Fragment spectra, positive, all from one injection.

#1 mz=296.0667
296.0667 38 C8H20KNO6P+ (precursor)
236.9928 31 C5H11KO6P+ (*CCOP(=O)([O-])OCC(O)CO)
112.8958 10
104.1071 100 C5H14NO+ choline
86.0966 15 C5H12N+
Call: [M+K]+ of C8H20NO6P, probably Glycero-3-phosphocholine, C[N+](C)(C)CCOP(=O)([O-])OCC(O)CO. (p = 0.78). Observed at 38 s.
Ranked candidates for C8H20NO6P [M+K]+: Glycero-3-phosphocholine, C[N+](C)(C)CCOP(=O)([O-])OCC(O)CO, p=0.78; not listed, p=0.22

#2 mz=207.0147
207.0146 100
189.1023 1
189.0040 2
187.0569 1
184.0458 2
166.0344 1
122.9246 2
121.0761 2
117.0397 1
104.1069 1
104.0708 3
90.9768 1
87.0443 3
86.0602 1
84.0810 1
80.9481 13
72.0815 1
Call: Ion formula probably C5H9KN2NaO3+. This ion alone may not settle the call. Observed at 38 s.

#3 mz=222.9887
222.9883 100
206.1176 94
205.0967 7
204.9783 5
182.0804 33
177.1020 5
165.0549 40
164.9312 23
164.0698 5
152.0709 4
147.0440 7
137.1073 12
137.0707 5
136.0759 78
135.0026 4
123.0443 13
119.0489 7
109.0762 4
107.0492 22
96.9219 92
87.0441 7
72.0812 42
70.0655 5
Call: No formula scored well. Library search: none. Observed at 39 s.

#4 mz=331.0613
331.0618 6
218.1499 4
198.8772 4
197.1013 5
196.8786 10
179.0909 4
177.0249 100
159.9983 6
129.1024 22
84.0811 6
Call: By mass alone: 129.1024 C6H13N2O+, 84.0811 C5H10N+. No formula scored well. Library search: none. Observed at 39 s.

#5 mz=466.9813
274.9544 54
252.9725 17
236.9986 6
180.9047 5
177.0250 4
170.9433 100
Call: Reads as inorganic or metal-containing ion. (p = 0.80). Observed at 40 s.

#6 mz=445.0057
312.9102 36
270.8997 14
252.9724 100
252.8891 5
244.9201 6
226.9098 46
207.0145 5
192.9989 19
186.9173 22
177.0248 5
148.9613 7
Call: Reads as inorganic or metal-containing ion. (p = 0.80). Observed at 40 s.

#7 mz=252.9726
252.9725 100 C4H7NaO9P+ (precursor)
234.9619 5 C4H5NaO8P+ loss of H2O
194.9966 3
192.9988 11
177.0248 3
172.9613 2 C3H3NaO5P+ loss of CH4O4
162.9769 8 C2H5NaO5P+ loss of C2H2O4
148.9614 31 CH3NaO5P+
118.9871 7 CH5NaO3P+
87.0444 2
78.9560 2
Call: Likely formula C4H7O9P ([M+Na]+, ion C4H7NaO9P+). (p = 0.89). Observed at 40 s.

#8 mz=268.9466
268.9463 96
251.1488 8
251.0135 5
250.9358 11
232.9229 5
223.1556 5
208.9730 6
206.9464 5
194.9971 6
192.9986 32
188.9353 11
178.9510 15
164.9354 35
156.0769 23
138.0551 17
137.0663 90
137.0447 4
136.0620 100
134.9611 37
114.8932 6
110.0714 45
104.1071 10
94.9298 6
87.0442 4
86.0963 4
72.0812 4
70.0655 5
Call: Mass differences fit H2O to 250.9358. No formula scored well. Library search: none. Observed at 41 s.

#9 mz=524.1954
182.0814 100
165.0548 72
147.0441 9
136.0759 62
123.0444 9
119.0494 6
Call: Formula candidates: C19H35NNaO14+, score 0.52; C25H34NO9S+, score 0.41. The first would be C19H35NO14 as [M+Na]+. Under C19H35NNaO14+: fragments: 182.0814 C9H12NO3+, 165.0548 C9H9O3+, 147.0441 C9H7O2+, 136.0759 C8H10NO+, 123.0444 C7H7O2+, 119.0494 C8H7O+. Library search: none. Observed at 47 s.

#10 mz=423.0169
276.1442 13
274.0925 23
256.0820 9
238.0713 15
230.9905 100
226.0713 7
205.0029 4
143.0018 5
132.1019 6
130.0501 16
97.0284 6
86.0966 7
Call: By mass alone: 132.1019 C6H14NO2+, 130.0501 C5H8NO3+, 97.0284 C5H5O2+, 86.0966 C5H12N+. No formula scored well. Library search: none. Observed at 54 s.

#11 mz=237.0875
237.0868 44 C11H13N2O4+ (precursor)
192.0659 5 C10H10NO3+ loss of CH3NO
191.0811 5 C10H11N2O2+ loss of CH2O2
147.0032 6
146.0602 100 C9H8NO+ loss of C2H5NO3
134.0604 4 C8H8NO+
132.9874 47
130.0501 6 C5H8NO3+
120.0810 9 C8H10N+
108.0446 6 C6H6NO+
103.0132 11 C2H3N2O3+
Call: [M+H]+ of C11H12N2O4, probably Formylkynurenine, NC(CC(=O)c1ccccc1NC=O)C(=O)O. (p = 0.82). Observed at 55 s.
Ranked candidates for C11H12N2O4 [M+H]+: Formylkynurenine, NC(CC(=O)c1ccccc1NC=O)C(=O)O, p=0.82; 3-(3-hydroxy-2-oxo-2,3-dihydro-1H-indol-3-yl)-alanine, NC(CC1(O)C(=O)Nc2ccccc21)C(=O)O, p=0.04; not listed, p=0.14

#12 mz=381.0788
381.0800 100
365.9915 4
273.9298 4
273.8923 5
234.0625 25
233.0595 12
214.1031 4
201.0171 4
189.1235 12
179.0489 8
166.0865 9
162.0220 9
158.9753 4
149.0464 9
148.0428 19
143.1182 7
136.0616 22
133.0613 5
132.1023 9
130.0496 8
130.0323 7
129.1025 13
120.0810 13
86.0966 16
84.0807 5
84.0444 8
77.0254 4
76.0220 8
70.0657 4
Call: By mass alone: 143.1182 C7H15N2O+, 132.1023 C6H14NO2+, 130.0496 C5H8NO3+, 129.1025 C6H13N2O+, 120.0810 C8H10N+, 86.0966 C5H12N+, 84.0807 C5H10N+, 84.0444 C4H6NO+, 70.0657 C4H8N+. No formula scored well. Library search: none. Observed at 55 s.

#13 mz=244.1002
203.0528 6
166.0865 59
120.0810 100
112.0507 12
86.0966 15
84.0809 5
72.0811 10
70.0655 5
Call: Formula candidates: C11H18NO3S+, score 0.59. The first would be C11H17NO3S as [M+H]+. Under C11H18NO3S+: main product ions: 166.0865 C9H12NO2+, 120.0810 C8H10N+, 86.0966 C5H12N+, 84.0809 C5H10N+, 72.0811 C4H10N+, 70.0655 C4H8N+. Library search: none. Observed at 62 s.

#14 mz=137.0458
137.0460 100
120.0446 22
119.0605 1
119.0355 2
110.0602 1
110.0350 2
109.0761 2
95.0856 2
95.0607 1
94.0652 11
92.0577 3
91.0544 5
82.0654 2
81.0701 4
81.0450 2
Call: Likely formula C5H4N4O ([M+H]+, ion C5H5N4O+). Observed at 65 s.

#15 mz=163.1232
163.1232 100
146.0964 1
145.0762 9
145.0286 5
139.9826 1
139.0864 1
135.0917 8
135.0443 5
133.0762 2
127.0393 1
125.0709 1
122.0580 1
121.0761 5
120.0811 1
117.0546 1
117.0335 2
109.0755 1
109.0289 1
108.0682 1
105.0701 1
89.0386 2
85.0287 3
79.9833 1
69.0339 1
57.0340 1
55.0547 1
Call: Ion formula C10H15N2+; adduct and structure open. This ion alone may not settle the call. Observed at 72 s.

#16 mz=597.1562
330.0609 10
268.1042 27
250.0938 4
136.0620 100 C5H6N5+
97.0285 42 C5H5O2+
Call: [M+H]+ of C20H25N10O10P; a weak lead is Nc1ncnc2c1ncn2C1OC(COP(=O)(O)OC2C(CO)OC(n3cnc4c(N)ncnc43)C2O)C(O)C1O or something close to it. Likely class: Purine nucleotides. (p = 0.52). Observed at 74 s.
Ranked candidates for C20H25N10O10P [M+H]+: Nc1ncnc2c1ncn2C1OC(COP(=O)(O)OC2C(CO)OC(n3cnc4c(N)ncnc43)C2O)C(O)C1O, p=0.32; Nc1ncnc2c1ncn2C1OC(COP(=O)(O)OC2C(O)C(CO)OC2n2cnc3c(N)ncnc32)C(O)C1O, p=0.10; Nc1ncnc2c1ncn2C1OC(COP(=O)(O)OCC2OC(n3cnc4c(N)ncnc43)C(O)C2O)C(O)C1O, p=0.04; COC1OC(n2cnc3c(N)ncnc32)C(O)C1OP(=O)(O)OCC1OC(n2cnc3c(N)ncnc32)C(O)C1O, p=0.04; not listed, p=0.50

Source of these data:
Mass spectrometer: Q Exactive
This injection: material: Fries; extract: methanol-water 1:1; method: reverse phase C18, positive ESI, Q Exactive
Study: Burger ingredients common human diet
